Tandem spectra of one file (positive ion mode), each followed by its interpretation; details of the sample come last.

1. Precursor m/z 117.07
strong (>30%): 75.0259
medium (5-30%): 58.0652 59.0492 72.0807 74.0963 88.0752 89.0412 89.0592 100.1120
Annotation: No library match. No confident formula. Elutes at 12.1 min.

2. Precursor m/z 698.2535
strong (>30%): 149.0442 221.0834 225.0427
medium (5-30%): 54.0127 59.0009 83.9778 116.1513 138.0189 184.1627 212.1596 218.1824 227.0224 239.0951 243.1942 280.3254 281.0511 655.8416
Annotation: Likely siloxane background ion. (p = 0.95). Elutes at 13.1 min.

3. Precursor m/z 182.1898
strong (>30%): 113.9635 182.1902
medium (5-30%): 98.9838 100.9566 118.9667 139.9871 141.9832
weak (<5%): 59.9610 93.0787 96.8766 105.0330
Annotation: Likely inorganic or metal-containing ion. (p = 0.80). Elutes at 11.6 min.

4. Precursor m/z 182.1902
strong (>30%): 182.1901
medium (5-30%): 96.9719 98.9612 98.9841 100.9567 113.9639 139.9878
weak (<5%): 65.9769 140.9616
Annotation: Likely inorganic or metal-containing ion. (p = 0.80). Elutes at 14.1 min.

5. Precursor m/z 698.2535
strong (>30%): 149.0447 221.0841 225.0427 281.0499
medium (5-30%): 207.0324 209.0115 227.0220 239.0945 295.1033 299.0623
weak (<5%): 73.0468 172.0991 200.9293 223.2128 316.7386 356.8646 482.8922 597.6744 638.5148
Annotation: Likely siloxane background ion. (p = 0.95). Elutes at 11.8 min.

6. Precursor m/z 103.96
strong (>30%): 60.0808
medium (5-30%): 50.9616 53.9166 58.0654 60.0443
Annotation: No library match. No confident formula. Elutes at 11.1 min.

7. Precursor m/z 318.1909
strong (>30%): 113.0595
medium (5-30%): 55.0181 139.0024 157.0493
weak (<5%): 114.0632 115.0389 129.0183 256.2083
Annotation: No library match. No confident formula. By mass alone: 55.0181 C3H3O+. Elutes at 10.4 min.

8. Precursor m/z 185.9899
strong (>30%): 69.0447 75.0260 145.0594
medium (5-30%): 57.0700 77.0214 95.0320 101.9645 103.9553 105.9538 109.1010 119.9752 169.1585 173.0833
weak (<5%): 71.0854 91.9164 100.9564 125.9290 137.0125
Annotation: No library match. No confident formula. Elutes at 10.9 min.

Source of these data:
Listed for the study as a whole: Bacteria, Fungi
Mass spectrometer: Q Exactive Plus
Extract: ethanol swab extract
Method: reverse phase LC-MS/MS, Q Exactive Plus
Material: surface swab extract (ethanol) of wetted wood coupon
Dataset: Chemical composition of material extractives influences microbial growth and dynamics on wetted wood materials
Keywords: metabolomics, built environment, wood
